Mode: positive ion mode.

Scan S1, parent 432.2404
> 100.022|229 "C4H6NS+"
> 146.027|1000 "C5H8NO2S+"
> 228.105|354 "C11H18NO2S+"
> 244.135|63
> 260.131|71 "C12H22NO3S+ (loss of C9H16O3)"
> 276.127|70 "C12H22NO4S+ (loss of C9H16O2)"
> 293.211|542 "C18H29O3+ (loss of C3H9NO3S)"
> 396.222|92 "C21H34NO4S+ (loss of 2 H2O)"
> 414.231|298
> 432.242|178 "C21H38NO6S+ precursor"
-> C21H38NO6S+; most likely C21H37NO6S as [M+H]+. No structure assigned. tR 275 s.
Chance of each structure for C21H37NO6S [M+H]+: CCCCCC(O)C(C=CC(=O)CCCCCCCC(=O)O)SCC(N)C(=O)O (in silico) 0.13 | CCCCCC1OC1C(CC(=O)CCCCCCCC(=O)O)SCC(N)C(=O)O (in silico) 0.07 | none of these 0.80

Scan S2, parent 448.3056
> 136.112|59 "C9H14N+"
> 258.186|24
> 272.201|89 "C18H26NO+ (loss of C8H16O4)"
> 276.196|216 "C17H26NO2+ (loss of C9H16O3)"
> 290.212|1000 "C18H28NO2+ (loss of C8H14O3)"
> 362.233|27
> 448.307|134 "C26H42NO5+ precursor"
-> The ion is C26H42NO5+. A better scan would help confirm this. tR 275 s.

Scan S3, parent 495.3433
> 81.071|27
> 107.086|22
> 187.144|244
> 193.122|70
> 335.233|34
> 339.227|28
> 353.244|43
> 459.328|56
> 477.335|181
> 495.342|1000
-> Ranked ion formulas (unconfirmed): C27H47N2O6+, score 0.76. Top candidate: [M+H]+ of C27H46N2O6. Under C27H47N2O6+: main product ions: 477.335 C27H45N2O5+, 353.244 C19H33N2O4+, 335.233 C19H31N2O3+, 193.122 C12H17O2+, 187.144 C9H19N2O2+, 107.086 C8H11+, 81.071 C6H9+. Neutral losses: H2O to 477.335. tR 276 s.

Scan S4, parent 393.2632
> 95.086|223 "C7H11+"
> 159.117|161 "C12H15+"
> 213.128|225 "C15H17O+ (loss of C8H20O4)"
> 239.144|169
> 257.153|221
> 281.190|198 "C20H25O+ (loss of C3H12O4)"
> 321.221|646
> 339.232|979 "C23H31O2+ (loss of 3 H2O)"
> 357.242|638
> 375.257|1000
-> C23H37O5+; most likely C23H36O5 as [M+H]+. No structure assigned. tR 276 s.
Chance of each structure for C23H36O5 [M+H]+: CC(CC(=O)O)C1CCC2C3C(=O)CC4CC(O)CCC4(C)C3CC(O)C12C 0.17 | 20,22-dihydrodigoxigenin, CC12CCC(O)CC1CCC1C2CC(O)C2(C)C(C3COC(=O)C3)CCC12O 0.12 | none of these 0.71

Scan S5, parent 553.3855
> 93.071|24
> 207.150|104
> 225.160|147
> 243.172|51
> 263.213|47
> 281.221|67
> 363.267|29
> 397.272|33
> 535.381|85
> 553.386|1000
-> No annotation. tR 278 s.

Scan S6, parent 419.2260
> 97.102|506 "C7H13+"
> 121.101|385
> 125.096|782 "C8H13O+"
> 155.107|398 "C9H15O2+"
> 167.106|374 "C10H15O2+"
> 171.102|460 "C9H15O3+"
> 173.117|759 "C9H17O3+"
> 185.118|893 "C10H17O3+"
> 189.112|1000 "C9H17O4+"
> 213.112|509 "C11H17O4+"
-> Best ion formula, uncertain: C20H35O9+. This ion alone may not settle the call. tR 280 s.

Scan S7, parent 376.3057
> 95.086|116 "C7H11+"
> 97.102|127 "C7H13+"
> 125.097|167 "C8H13O+"
> 189.112|165 "C9H17O4+ (loss of C11H25NO)"
> 190.116|202
> 204.175|1000 "C14H22N+ (loss of C6H20O5)"
> 218.191|918
> 276.201|161
> 277.217|99 "C18H29O2+ (loss of C2H13NO3)"
> 294.213|113
-> Best ion formula, uncertain: C20H42NO5+. The call may need more than this one scan. tR 283 s.
Chance of each structure for C20H41NO5 [M+H]+: CCCCCCCCCCCCCCC(O)C(O)C(CO)NCC(=O)O (in silico) 0.11 | none of these 0.89

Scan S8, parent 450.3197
> 81.071|101 "C6H9+"
> 121.102|69
> 147.117|76 "C11H15+"
> 159.117|181 "C12H15+"
> 161.133|115 "C12H17+"
> 290.212|169 "C18H28NO2+ (loss of C8H16O3)"
> 337.252|184 "C24H33O+ (loss of C2H11NO4)"
> 355.263|1000 "C24H35O2+ (loss of C2H9NO3)"
> 373.274|298 "C24H37O3+ (loss of C2H7NO2)"
> 450.326|265 "C26H44NO5+ precursor"
-> C26H44NO5+; most likely C26H40O5 as [M+NH4]+. No structure assigned. Class: Steroids and steroid derivatives. tR 287 s.
Chance of each structure for C26H40O5 [M+NH4]+: CC(=O)OC1CCC2(C)C(CC(=O)C3C2CCC2(C)C(C(C)CCC(=O)O)CCC32)C1 0.10 | CC(=O)OC1CCC2(C)C(C1)C(=O)CC1C2CCC2(C)C(C(C)CCC(=O)O)CCC12 (in silico) 0.04 | none of these 0.86

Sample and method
Species: Mus musculus
Acquired on: Q Exactive
Preparation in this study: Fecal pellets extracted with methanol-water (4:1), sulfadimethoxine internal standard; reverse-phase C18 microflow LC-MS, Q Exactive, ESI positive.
This injection: health: healthy; method: C18 reverse phase, ESI positive, Q Exactive, microflow; treatment: iron-supplemented diet (0.6% Fe); extract: methanol-water (4:1); diet phase: returned to normal diet; time: day 75; material: feces
Dataset: 09182020 Mouse diet study microflow
